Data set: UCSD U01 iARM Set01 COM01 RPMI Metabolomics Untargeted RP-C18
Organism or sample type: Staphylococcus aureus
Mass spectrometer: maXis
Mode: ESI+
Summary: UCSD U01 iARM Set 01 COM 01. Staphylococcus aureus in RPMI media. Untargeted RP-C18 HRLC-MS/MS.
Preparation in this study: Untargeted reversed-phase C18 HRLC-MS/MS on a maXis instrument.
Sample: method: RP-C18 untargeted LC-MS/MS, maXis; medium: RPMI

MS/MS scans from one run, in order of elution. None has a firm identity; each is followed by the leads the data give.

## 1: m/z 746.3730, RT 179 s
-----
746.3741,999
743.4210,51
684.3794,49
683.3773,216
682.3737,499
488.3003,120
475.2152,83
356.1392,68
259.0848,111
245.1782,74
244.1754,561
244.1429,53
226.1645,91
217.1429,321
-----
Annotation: Not annotated.

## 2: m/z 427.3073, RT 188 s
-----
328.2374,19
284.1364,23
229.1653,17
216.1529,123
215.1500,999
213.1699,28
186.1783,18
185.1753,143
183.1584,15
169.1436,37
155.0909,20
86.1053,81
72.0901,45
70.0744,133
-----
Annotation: Ranked ion formulas (unconfirmed): C25H39N4O2+ 0.08.

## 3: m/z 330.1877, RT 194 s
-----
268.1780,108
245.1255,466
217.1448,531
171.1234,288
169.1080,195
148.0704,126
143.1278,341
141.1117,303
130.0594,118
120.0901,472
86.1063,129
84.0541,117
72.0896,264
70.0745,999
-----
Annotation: Fragments with one fitting formula: 143.1278 C6H15N4+, 84.0541 C3H6N3+.

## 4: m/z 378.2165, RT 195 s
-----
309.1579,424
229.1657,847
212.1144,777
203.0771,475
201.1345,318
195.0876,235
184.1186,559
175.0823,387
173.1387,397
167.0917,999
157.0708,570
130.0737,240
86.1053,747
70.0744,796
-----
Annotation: Unassigned.

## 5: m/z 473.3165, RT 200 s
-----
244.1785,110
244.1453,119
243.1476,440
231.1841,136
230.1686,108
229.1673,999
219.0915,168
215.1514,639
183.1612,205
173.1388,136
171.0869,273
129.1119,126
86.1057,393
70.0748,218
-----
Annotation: Fragments with one fitting formula: 129.1119 C5H13N4+.

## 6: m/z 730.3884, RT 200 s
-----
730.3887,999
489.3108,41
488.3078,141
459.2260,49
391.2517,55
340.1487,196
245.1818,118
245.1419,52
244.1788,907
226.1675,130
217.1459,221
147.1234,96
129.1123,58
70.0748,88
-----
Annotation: Fragments with one fitting formula: 147.1234 C5H15N4O+, 129.1123 C5H13N4+.

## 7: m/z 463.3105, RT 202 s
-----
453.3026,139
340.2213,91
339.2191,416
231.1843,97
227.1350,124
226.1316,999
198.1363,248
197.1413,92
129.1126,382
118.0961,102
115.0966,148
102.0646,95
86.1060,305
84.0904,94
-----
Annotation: Fragments with one fitting formula: 118.0961 C4H12N3O+, 115.0966 C4H11N4+, 102.0646 C3H8N3O+.

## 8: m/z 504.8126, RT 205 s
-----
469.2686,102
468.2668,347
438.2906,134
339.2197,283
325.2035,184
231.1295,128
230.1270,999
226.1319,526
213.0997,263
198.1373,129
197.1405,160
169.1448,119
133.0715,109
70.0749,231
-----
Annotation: No annotation.

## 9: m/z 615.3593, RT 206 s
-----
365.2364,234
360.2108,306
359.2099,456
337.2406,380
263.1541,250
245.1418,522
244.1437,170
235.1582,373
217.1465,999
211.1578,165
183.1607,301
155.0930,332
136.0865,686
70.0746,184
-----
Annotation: Unassigned.

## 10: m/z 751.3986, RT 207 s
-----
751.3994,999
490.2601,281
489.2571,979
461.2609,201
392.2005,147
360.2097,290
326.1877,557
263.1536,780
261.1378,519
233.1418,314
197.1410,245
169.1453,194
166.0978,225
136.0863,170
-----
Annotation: Not annotated.

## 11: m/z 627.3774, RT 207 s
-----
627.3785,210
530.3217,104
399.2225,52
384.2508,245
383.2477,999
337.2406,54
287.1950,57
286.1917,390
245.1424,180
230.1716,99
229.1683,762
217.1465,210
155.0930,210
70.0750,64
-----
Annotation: Ranked ion formulas (unconfirmed): C34H51N4O7+ 0.11.

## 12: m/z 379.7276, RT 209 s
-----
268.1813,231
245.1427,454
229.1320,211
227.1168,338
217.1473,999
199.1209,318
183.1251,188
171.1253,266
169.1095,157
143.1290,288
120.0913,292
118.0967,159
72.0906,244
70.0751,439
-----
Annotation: Fragments with one fitting formula: 118.0967 C4H12N3O+.

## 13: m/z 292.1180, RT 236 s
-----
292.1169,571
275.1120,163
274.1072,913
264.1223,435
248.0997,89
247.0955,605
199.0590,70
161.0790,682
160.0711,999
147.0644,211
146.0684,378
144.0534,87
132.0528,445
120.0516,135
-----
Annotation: Losses from the precursor: H2O to 274.1072, CO to 264.1223, CH3NO to 247.0955.

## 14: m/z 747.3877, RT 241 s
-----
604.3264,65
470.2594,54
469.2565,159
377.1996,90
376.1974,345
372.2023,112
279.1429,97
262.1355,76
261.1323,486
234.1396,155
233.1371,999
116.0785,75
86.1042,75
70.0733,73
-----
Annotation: No annotation.

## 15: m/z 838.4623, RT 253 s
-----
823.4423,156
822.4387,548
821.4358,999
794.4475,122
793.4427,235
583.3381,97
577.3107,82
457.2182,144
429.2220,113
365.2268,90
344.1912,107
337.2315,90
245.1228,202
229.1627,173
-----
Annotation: Losses from the precursor: NH3 to 821.4358, CH3NO to 793.4427.
